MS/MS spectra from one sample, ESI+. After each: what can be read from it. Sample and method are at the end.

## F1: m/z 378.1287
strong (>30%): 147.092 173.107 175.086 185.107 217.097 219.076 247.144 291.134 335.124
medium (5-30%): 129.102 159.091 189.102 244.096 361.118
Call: Tentative composition C17H20N3O7+. Another ion of the same compound would help confirm this. Elutes at 2.7 min.
Peak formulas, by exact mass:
- 129.102 C6H13N2O+
- 147.092 C9H11N2+
- 159.091 C10H11N2+
- 173.107 C11H13N2+
- 175.086 C10H11N2O+
- 185.107 C12H13N2+
- 189.102 C11H13N2O+
- 217.097 C12H13N2O2+
- 219.076 C11H11N2O3+
- 244.096 C14H14NO3+
- 247.144 C14H19N2O2+
- 291.134 C15H19N2O4+ loss of C2HNO3
- 335.124 C16H19N2O6+ loss of HNCO

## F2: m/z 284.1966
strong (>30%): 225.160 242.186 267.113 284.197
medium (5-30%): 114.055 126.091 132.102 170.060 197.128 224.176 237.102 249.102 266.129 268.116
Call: Tentative composition C14H26N3O3+. Elutes at 2.3 min.
Peak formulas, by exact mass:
- 114.055 C5H8NO2+
- 126.091 C7H12NO+
- 132.102 C6H14NO2+
- 197.128 C10H17N2O2+ loss of C4H9NO
- 224.176 C12H22N3O+ loss of C2H4O2
- 225.160 C12H21N2O2+ loss of C2H5NO
- 242.186 C12H24N3O2+ loss of C2H2O
- 284.197 C14H26N3O3+ (precursor)

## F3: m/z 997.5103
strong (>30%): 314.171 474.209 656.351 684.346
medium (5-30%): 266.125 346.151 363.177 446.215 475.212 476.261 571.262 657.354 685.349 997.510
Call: Ion C46H69N12O13+, likely [M+H]+ of C46H68N12O13; structure open. Elutes at 2.3 min.
Candidates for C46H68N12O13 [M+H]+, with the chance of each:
- CC(C)CC(NC(=O)C1CCCN1C(=O)C(CCC(N)=O)NC(=O)C(Cc1cnc[nH]1)NC(=O)C1CCCN1C(=O)C1CCC(=O)N1)C(=O)N1CCCC1C(=O)N1CCCC1C(=O)NC(C(=O)O)C(C)O (in silico), p=8%
- CCC(C)C(NC(=O)C1CCCN1C(=O)C(CCC(N)=O)NC(=O)C(Cc1cnc[nH]1)NC(=O)C1CCCN1C(=O)C1CCC(=O)N1)C(=O)N1CCCC1C(=O)N1CCCC1C(=O)NC(C(=O)O)C(C)O (in silico), p=3%
- other, p=89%

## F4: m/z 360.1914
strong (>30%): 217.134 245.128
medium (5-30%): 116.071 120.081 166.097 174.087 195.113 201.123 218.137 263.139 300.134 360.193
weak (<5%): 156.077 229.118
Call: Tentatively Pro-Phe-Pro, O=C(NC(Cc1ccccc1)C(=O)N1CCCC1C(=O)O)C1CCCN1 or a related isomer (C19H25N3O4, [M+H]+). Class: Polypeptides. Elutes at 2.6 min.
Candidates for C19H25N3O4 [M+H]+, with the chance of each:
- Pro-Phe-Pro, O=C(NC(Cc1ccccc1)C(=O)N1CCCC1C(=O)O)C1CCCN1, p=69%
- Phe-Pro-Pro, NC(Cc1ccccc1)C(=O)N1CCCC1C(=O)N1CCCC1C(=O)O, p=7%
- other, p=24%
Peak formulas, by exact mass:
- 116.071 C5H10NO2+
- 120.081 C8H10N+
- 166.097 C8H12N3O+
- 174.087 C6H12N3O3+
- 195.113 C10H15N2O2+
- 201.123 C9H17N2O3+
- 217.134 C13H17N2O+
- 245.128 C14H17N2O2+
- 263.139 C14H19N2O3+ loss of C5H7NO
- 300.134 C16H18N3O3+ loss of C3H8O
- 360.193 C19H26N3O4+ (precursor)

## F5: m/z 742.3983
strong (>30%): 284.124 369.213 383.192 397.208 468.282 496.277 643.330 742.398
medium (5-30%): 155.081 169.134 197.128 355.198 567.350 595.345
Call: Tentatively CCC(C)C(NC(=O)C(CCC(=O)O)NC(=O)CNC(=O)C1CCCN1C(=O)C(N)C(C)C)C(=O)NC(C(=O)NC(CCC(=O)O)C(=O)O)C(C)C or a related isomer (C33H55N7O12, [M+H]+). Elutes at 2.4 min.
Candidates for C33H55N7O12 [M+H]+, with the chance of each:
- CCC(C)C(NC(=O)C(CCC(=O)O)NC(=O)CNC(=O)C1CCCN1C(=O)C(N)C(C)C)C(=O)NC(C(=O)NC(CCC(=O)O)C(=O)O)C(C)C, p=53%
- CC(C)CC(NC(=O)C(CCC(=O)O)NC(=O)CNC(=O)C1CCCN1C(=O)C(N)C(C)C)C(=O)NC(C(=O)NC(CCC(=O)O)C(=O)O)C(C)C (in silico), p=3%
- other, p=44%
Peak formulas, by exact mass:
- 155.081 C7H11N2O2+
- 169.134 C9H17N2O+
- 197.128 C10H17N2O2+
- 643.330 C28H47N6O11+ loss of C5H9NO
- 742.398 C33H56N7O12+ (precursor)

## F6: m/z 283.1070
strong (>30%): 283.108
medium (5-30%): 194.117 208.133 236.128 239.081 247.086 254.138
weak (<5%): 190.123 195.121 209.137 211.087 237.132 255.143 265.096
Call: Ion C16H15N2O3+, likely [M+H]+ of C16H14N2O3; structure open. Elutes at 2.7 min.

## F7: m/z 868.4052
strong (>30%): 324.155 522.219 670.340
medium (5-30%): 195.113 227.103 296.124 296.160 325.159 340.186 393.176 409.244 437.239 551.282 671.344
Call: Tentative composition C37H58N9O15+. A better scan would help confirm this. Elutes at 2.5 min.
Peak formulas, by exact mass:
- 195.113 C10H15N2O2+
- 227.103 C10H15N2O4+

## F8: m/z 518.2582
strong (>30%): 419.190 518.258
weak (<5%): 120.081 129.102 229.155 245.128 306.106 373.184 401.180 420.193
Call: Ion C23H37N5NaO7+, likely [M+Na]+ of C23H37N5O7; structure open. Class: Polypeptides. Elutes at 2.8 min.
Candidates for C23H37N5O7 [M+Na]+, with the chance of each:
- CC(C)CC(NC(=O)C1CCCN1C(=O)CNC(=O)C1CCC(=O)N1)C(=O)NC(C(=O)O)C(C)C (in silico), p=6%
- CCC(C)C(NC(=O)C1CCCN1C(=O)CNC(=O)C1CCC(=O)N1)C(=O)NC(C(=O)O)C(C)C (in silico), p=6%
- other, p=88%
Peak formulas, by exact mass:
- 373.184 C17H26N4NaO4+
- 419.190 C18H28N4NaO6+ loss of C5H9NO
- 518.258 C23H37N5NaO7+ (precursor)

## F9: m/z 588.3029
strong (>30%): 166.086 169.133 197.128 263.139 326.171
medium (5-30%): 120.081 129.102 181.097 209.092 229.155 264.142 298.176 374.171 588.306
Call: Likely CC(C)C(NC(=O)C1CCCN1)C(=O)NC(CCC(=O)O)C(=O)N1CCCC1C(=O)NC(Cc1ccccc1)C(=O)O or a close isomer (C29H41N5O8, [M+H]+). Class: Polypeptides. Elutes at 2.9 min.
Candidates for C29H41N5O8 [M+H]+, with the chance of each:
- CC(C)C(NC(=O)C1CCCN1)C(=O)NC(CCC(=O)O)C(=O)N1CCCC1C(=O)NC(Cc1ccccc1)C(=O)O, p=79%
- other, p=21%
Peak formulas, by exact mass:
- 120.081 C8H10N+
- 129.102 C6H13N2O+
- 166.086 C9H12NO2+
- 169.133 C9H17N2O+
- 181.097 C9H13N2O2+
- 197.128 C10H17N2O2+
- 209.092 C10H13N2O3+
- 229.155 C11H21N2O3+
- 263.139 C14H19N2O3+
- 298.176 C14H24N3O4+
- 326.171 C15H24N3O5+
- 374.171 C19H24N3O5+
- 588.306 C29H42N5O8+ (precursor)

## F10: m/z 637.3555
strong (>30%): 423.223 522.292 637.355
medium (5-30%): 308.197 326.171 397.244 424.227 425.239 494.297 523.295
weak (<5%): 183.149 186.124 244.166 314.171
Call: Formula: undetermined. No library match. Elutes at 2.8 min.

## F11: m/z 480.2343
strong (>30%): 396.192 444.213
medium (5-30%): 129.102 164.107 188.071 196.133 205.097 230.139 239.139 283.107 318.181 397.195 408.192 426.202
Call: Losses from the precursor: 2 H2O to 444.213, 3 H2O to 426.202, C6H10O5 to 318.181. Tentative formulas, best first: C23H34N3O8+ (91% of fragment height). If right, neutral C23H33N3O8, [M+H]+. If C23H34N3O8+: fragment formulas: 444.213 C23H30N3O6+, 426.202 C23H28N3O5+, 408.192 C23H26N3O4+, 396.192 C22H26N3O4+, 318.181 C17H24N3O3+, 239.139 C12H19N2O3+, 230.139 C11H20NO4+, 205.097 C11H13N2O2+, 196.133 C11H18NO2+, 188.071 C11H10NO2+, 164.107 C10H14NO+, 129.102 C6H13N2O+. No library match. Elutes at 2.5 min.

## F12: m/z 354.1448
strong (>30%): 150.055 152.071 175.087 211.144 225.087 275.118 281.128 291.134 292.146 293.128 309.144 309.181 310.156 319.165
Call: Tentatively Cc1ncc(CO)c(C2NC(C(=O)O)Cc3c2[nH]c2ccccc32)c1O or a related isomer (C19H19N3O4, [M+H]+). Elutes at 2.4 min.
Candidates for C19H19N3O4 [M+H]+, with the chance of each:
- Cc1ncc(CO)c(C2NC(C(=O)O)Cc3c2[nH]c2ccccc32)c1O, p=40%
- Cc1ncc(CO)c(C=NC(Cc2c[nH]c3ccccc23)C(=O)O)c1O, p=5%
- O=C(O)C1=CC(=CC=NC(Cc2c[nH]c3ccccc23)C(=O)O)CCN1, p=4%
- other, p=51%
Peak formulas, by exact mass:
- 150.055 C8H8NO2+
- 152.071 C8H10NO2+
- 175.087 C10H11N2O+
- 225.087 C10H13N2O4+
- 275.118 C18H15N2O+ loss of CH5NO3
- 281.128 C17H17N2O2+ loss of C2H3NO2
- 292.146 C18H18N3O+ loss of CH2O3
- 293.128 C18H17N2O2+ loss of CH3NO2
- 310.156 C18H20N3O2+ loss of CO2

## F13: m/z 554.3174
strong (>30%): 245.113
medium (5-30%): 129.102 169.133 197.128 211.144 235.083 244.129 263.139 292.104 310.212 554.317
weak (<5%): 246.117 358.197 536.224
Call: Ion C26H44N5O8+, likely [M+H]+ of C26H43N5O8; structure open. Elutes at 2.3 min.
Candidates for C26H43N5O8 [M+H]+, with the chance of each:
- CCC(C)C(NC(=O)C1CCCN1C(=O)C(N)C(C)C)C(=O)N1CCCC1C(=O)NC(CCC(=O)O)C(=O)O (in silico), p=11%
- other, p=89%
Peak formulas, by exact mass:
- 129.102 C6H13N2O+
- 169.133 C9H17N2O+
- 197.128 C10H17N2O2+
- 211.144 C11H19N2O2+
- 244.129 C10H18N3O4+
- 245.113 C10H17N2O5+
- 263.139 C14H19N2O3+
- 310.212 C16H28N3O3+
- 554.317 C26H44N5O8+ (precursor)

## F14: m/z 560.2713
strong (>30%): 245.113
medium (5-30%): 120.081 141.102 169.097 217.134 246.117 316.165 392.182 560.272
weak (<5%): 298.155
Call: Likely CC(N)C(=O)N1CCCC1C(=O)NC(Cc1ccccc1)C(=O)N1CCCC1C(=O)NC(CCC(=O)O)C(=O)O or a close isomer (C27H37N5O8, [M+H]+). Class: Polypeptides. Elutes at 2.4 min.
Candidates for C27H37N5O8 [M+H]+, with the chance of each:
- CC(N)C(=O)N1CCCC1C(=O)NC(Cc1ccccc1)C(=O)N1CCCC1C(=O)NC(CCC(=O)O)C(=O)O, p=78%
- other, p=22%
Peak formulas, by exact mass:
- 120.081 C8H10N+
- 141.102 C7H13N2O+
- 169.097 C8H13N2O2+
- 217.134 C13H17N2O+
- 245.113 C10H17N2O5+
- 316.165 C17H22N3O3+
- 392.182 C19H26N3O6+
- 560.272 C27H38N5O8+ (precursor)

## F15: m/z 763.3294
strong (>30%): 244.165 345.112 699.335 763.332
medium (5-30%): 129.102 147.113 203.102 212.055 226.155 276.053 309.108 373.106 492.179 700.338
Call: Tentative composition C35H51N6O11S+. Elutes at 2.6 min.
Peak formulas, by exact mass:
- 129.102 C6H13N2O+
- 147.113 C6H15N2O2+
- 203.102 C8H15N2O4+
- 212.055 C9H10NO5+
- 226.155 C11H20N3O2+
- 244.165 C11H22N3O3+
- 276.053 C10H14NO6S+
- 309.108 C14H17N2O6+
- 492.179 C23H30N3O7S+
- 763.332 C35H51N6O11S+ (precursor)

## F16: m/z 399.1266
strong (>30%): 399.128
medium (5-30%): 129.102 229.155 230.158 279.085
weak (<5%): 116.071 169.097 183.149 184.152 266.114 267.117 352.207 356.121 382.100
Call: The ion is C17H20N4NaO6+. Class: Pteridines and derivatives. Another ion of the same compound would help confirm this. Elutes at 2.3 min.
Peak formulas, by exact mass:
- 116.071 C5H10NO2+
- 129.102 C6H13N2O+
- 169.097 C8H13N2O2+
- 266.114 C12H16N3O4+
- 356.121 C16H19N3NaO5+ loss of HNCO
- 382.100 C17H17N3NaO6+ loss of NH3
- 399.128 C17H20N4NaO6+ (precursor)

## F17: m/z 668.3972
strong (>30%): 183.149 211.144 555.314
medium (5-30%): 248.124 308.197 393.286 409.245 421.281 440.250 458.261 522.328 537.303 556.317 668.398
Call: Tentatively CCC(C)C(N)C(=O)N1CCCC1C(=O)N1CCCC1C(=O)NC(CC(C)C)C(=O)NC(C(=O)NC(CCC(N)=O)C(=O)O)C(C)O or a related isomer (C31H53N7O9, [M+H]+). Class: Polypeptides. Elutes at 2.7 min.
Candidates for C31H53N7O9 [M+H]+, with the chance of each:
- CCC(C)C(N)C(=O)N1CCCC1C(=O)N1CCCC1C(=O)NC(CC(C)C)C(=O)NC(C(=O)NC(CCC(N)=O)C(=O)O)C(C)O, p=24%
- other, p=76%
Peak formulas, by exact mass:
- 183.149 C10H19N2O+
- 211.144 C11H19N2O2+
- 248.124 C9H18N3O5+
- 308.197 C16H26N3O3+
- 440.250 C20H34N5O6+
- 458.261 C20H36N5O7+
- 522.328 C26H44N5O6+
- 555.314 C25H43N6O8+
- 668.398 C31H54N7O9+ (precursor)

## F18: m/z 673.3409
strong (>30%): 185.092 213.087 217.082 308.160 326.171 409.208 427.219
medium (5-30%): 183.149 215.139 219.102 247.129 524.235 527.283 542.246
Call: Tentative composition C29H49N6O12+. Elutes at 2.9 min.
Peak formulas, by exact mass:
- 183.149 C10H19N2O+
- 185.092 C8H13N2O3+
- 213.087 C9H13N2O4+
- 215.139 C10H19N2O3+
- 217.082 C8H13N2O5+
- 219.102 C13H15O3+
- 247.129 C10H19N2O5+
- 308.160 C15H22N3O4+
- 326.171 C15H24N3O5+
- 524.235 C23H34N5O9+
- 527.283 C23H39N6O8+
- 542.246 C23H36N5O10+

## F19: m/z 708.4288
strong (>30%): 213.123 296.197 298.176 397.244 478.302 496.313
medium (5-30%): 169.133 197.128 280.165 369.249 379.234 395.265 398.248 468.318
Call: Likely CC(C)C(NC(=O)C(NC(=O)C1CCCN1C(=O)C(N)C(C)O)C(C)C)C(=O)NC(C(=O)N1CCCC1C(=O)N1CCCC1C(=O)O)C(C)C or a close isomer (C34H57N7O9, [M+H]+). Class: Polypeptides. Elutes at 2.6 min.
Candidates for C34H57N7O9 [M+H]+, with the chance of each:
- CC(C)C(NC(=O)C(NC(=O)C1CCCN1C(=O)C(N)C(C)O)C(C)C)C(=O)NC(C(=O)N1CCCC1C(=O)N1CCCC1C(=O)O)C(C)C, p=80%
- other, p=20%
Peak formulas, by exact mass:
- 169.133 C9H17N2O+
- 197.128 C10H17N2O2+
- 213.123 C10H17N2O3+
- 280.165 C14H22N3O3+
- 296.197 C15H26N3O3+
- 496.313 C24H42N5O6+

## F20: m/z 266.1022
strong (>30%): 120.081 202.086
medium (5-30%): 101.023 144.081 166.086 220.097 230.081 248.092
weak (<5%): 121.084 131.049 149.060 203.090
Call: [M+H]+ of C13H15NO5, probably N-succinyl-phenylalanine, O=C(O)CCC(=O)NC(Cc1ccccc1)C(=O)O. Class: Carboxylic acids and derivatives. Elutes at 2.7 min.
Candidates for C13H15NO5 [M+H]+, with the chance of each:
- N-succinyl-phenylalanine, O=C(O)CCC(=O)NC(Cc1ccccc1)C(=O)O, p=74%
- other, p=26%
Peak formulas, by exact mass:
- 101.023 C4H5O3+
- 120.081 C8H10N+ phenylalanine immonium
- 144.081 C10H10N+
- 166.086 C9H12NO2+
- 202.086 C12H12NO2+ loss of CH2O2 + H2O
- 220.097 C12H14NO3+ loss of CH2O2
- 230.081 C13H12NO3+ loss of 2 H2O
- 248.092 C13H14NO4+ loss of H2O

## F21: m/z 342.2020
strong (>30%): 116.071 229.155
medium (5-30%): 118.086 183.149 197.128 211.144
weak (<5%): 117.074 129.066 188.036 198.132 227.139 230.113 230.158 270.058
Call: Tentative composition C16H28N3O5+. Another ion of the same compound would help confirm this. Elutes at 2.7 min.
Peak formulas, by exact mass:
- 116.071 C5H10NO2+
- 118.086 C5H12NO2+
- 129.066 C5H9N2O2+
- 183.149 C10H19N2O+
- 197.128 C10H17N2O2+
- 211.144 C11H19N2O2+
- 229.155 C11H21N2O3+

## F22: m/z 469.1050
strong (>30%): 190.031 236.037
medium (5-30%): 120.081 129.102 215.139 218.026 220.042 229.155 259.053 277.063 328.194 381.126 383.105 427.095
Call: Losses from the precursor: C2H2O to 427.095, C3H2O3 to 383.105. Low-mass fragments fit 120.081 C8H10N+. Often a marker: 120.081 (phenylalanine immonium); isomers are possible. Tentative formulas, best first: C20H19F2N2O9+ (92% of fragment height); C23H21N2O7S+ (96% of fragment height). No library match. Elutes at 2.6 min.

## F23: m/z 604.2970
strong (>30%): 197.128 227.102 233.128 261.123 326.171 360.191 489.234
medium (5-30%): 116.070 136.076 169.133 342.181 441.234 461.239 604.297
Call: Likely beta-casochemotide-1, CC(C)C(NC(=O)C1CCCN1C(=O)C(N)Cc1ccc(O)cc1)C(=O)NC(CCC(=O)O)C(=O)N1CCCC1C(=O)O or a close isomer (C29H41N5O9, [M+H]+). Class: Polypeptides. Elutes at 2.3 min.
Candidates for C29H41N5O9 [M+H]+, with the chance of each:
- beta-casochemotide-1, CC(C)C(NC(=O)C1CCCN1C(=O)C(N)Cc1ccc(O)cc1)C(=O)NC(CCC(=O)O)C(=O)N1CCCC1C(=O)O, p=74%
- other, p=26%
Peak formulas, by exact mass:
- 116.070 C5H10NO2+
- 136.076 C8H10NO+
- 169.133 C9H17N2O+
- 197.128 C10H17N2O2+
- 227.102 C10H15N2O4+
- 233.128 C13H17N2O2+
- 261.123 C14H17N2O3+
- 326.171 C15H24N3O5+
- 342.181 C19H24N3O3+
- 360.191 C19H26N3O4+
- 441.234 C20H33N4O7+
- 461.239 C23H33N4O6+
- 489.234 C24H33N4O7+
- 604.297 C29H42N5O9+ (precursor)

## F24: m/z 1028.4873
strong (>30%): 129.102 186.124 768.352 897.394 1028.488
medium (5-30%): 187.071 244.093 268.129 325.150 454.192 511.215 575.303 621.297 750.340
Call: Formula: undetermined. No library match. Elutes at 2.7 min.

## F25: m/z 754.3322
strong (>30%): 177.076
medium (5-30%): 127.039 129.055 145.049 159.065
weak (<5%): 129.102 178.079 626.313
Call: Ion C29H56NO21+, likely [M+NH4]+ of C29H52O21; structure open. Class: Organooxygen compounds. Elutes at 2.4 min.
Candidates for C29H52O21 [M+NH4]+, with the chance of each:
- COC1C(CO)OC(OCC2OC(OC3C(CO)OC(C)C(O)C3O)C(O)C(O)C2OC2OC(CO)C(OC)C(O)C2OCCO)C(O)C1O, p=43%
- CCOC1C(CO)OC(OC2C(COC3OC(CO)C(OC4OC(CO)C(OCC)C(O)C4O)C(O)C3O)OC(OC)C(O)C2O)C(O)C1O, p=10%
- COC1OC(CO)C(OC2OC(CO)C(OC3OC(CO)C(OC4OC(CO)C(O)C(OC)C4O)C(OC)C3O)C(OC)C2O)C(OC)C1O (in silico), p=5%
- other, p=42%
Peak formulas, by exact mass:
- 127.039 C6H7O3+
- 129.055 C6H9O3+
- 145.049 C6H9O4+
- 159.065 C7H11O4+
- 177.076 C7H13O5+

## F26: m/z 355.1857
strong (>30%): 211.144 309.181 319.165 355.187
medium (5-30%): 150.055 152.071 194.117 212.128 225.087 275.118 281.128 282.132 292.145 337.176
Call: Ion C17H27N2O6+, likely [M+H]+ of C17H26N2O6; structure open. Elutes at 2.4 min.
Candidates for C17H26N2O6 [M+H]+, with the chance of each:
- CC(C)CC1C(=O)N2CCCC2C2(O)OC(C(=O)O)(C(C)C)C(=O)N12, p=43%
- CC(C)(CO)C(O)C(=O)NCCC(=O)NCCc1ccc(O)c(O)c1, p=3%
- other, p=54%
Peak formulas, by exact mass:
- 150.055 C8H8NO2+
- 152.071 C8H10NO2+
- 194.117 C11H16NO2+
- 211.144 C11H19N2O2+
- 212.128 C11H18NO3+
- 225.087 C10H13N2O4+
- 309.181 C16H25N2O4+ loss of CH2O2
- 319.165 C17H23N2O4+ loss of 2 H2O
- 337.176 C17H25N2O5+ loss of H2O
- 355.187 C17H27N2O6+ (precursor)

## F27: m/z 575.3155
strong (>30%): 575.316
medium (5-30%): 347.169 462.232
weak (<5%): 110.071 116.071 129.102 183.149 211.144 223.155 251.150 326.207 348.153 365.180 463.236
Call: Ion C26H44N6NaO7+, likely [M+Na]+ of C26H44N6O7; structure open. Elutes at 2.7 min.
Peak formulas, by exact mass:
- 110.071 C5H8N3+
- 116.071 C5H10NO2+
- 129.102 C6H13N2O+
- 183.149 C10H19N2O+
- 211.144 C11H19N2O2+
- 462.232 C20H33N5NaO6+
- 575.316 C26H44N6NaO7+ (precursor)

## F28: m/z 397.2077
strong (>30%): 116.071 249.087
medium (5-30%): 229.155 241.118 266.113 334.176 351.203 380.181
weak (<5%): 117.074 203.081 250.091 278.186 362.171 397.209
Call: Ion C18H29N4O6+, likely [M+H]+ of C18H28N4O6; structure open. Elutes at 2.6 min.
Peak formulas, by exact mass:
- 116.071 C5H10NO2+
- 229.155 C11H21N2O3+
- 241.118 C11H17N2O4+
- 249.087 C12H13N2O4+
- 266.113 C12H16N3O4+
- 334.176 C17H24N3O4+ loss of CH5NO2
- 351.203 C17H27N4O4+ loss of CH2O2
- 380.181 C18H26N3O6+ loss of NH3
- 397.209 C18H29N4O6+ (precursor)

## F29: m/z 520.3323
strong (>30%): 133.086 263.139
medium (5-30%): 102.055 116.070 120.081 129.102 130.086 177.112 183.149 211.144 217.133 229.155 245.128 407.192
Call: Likely undecaethylene glycol, OCCOCCOCCOCCOCCOCCOCCOCCOCCOCCOCCO or a close isomer (C22H46O12, [M+NH4]+). Class: Organooxygen compounds. A better scan would help confirm this. Elutes at 2.7 min.
Candidates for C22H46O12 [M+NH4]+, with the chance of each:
- undecaethylene glycol, OCCOCCOCCOCCOCCOCCOCCOCCOCCOCCOCCO, p=35%
- other, p=65%
Peak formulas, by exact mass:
- 133.086 C6H13O3+
- 177.112 C8H17O4+

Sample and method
Organism: Streptomyces sp.
Instrument: Q Exactive
Material: culture extract
Method: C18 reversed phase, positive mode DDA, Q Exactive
Medium: ISP-2 agar
Extract: methanol
Time: 14 days
Project: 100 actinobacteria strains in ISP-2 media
